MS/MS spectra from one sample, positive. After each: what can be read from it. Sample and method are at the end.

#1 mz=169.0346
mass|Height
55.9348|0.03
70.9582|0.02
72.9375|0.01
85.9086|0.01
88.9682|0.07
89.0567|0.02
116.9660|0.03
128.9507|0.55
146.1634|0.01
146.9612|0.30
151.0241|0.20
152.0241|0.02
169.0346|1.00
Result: Reads as inorganic or metal-containing ion. Confidence 0.80. Retention 1.4 min.

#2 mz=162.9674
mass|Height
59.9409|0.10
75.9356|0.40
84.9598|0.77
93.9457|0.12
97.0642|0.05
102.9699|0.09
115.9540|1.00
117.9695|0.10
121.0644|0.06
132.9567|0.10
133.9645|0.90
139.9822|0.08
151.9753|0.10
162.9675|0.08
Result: Reads as inorganic or metal-containing ion. Confidence 0.80. Retention 1.1 min.

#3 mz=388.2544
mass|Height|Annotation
84.9469|0.02|
87.0444|0.03|
89.0597|1.00|C4H9O2+
119.1391|0.02|
133.0858|0.65|C6H13O3+
152.8155|0.02|
177.1122|0.18|C8H17O4+
201.0402|0.03|
201.1995|0.02|
276.1483|0.03|
371.2282|0.15|C16H35O9+
Result: [M+NH4]+ of C16H34O9, probably Octaethylene glycol, OCCOCCOCCOCCOCCOCCOCCOCCO. Confidence 0.89. Retention 1.9 min.
Structure candidates for C16H34O9 [M+NH4]+, most likely first: Octaethylene glycol, OCCOCCOCCOCCOCCOCCOCCOCCO, p=89%; something else, p=11%

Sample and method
Instrument: Q Exactive
Study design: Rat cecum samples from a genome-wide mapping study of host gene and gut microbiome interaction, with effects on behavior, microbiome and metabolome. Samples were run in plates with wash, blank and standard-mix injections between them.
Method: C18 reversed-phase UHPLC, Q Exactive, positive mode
Run type: blank
Title: SEED - Rat Cecum
Accession: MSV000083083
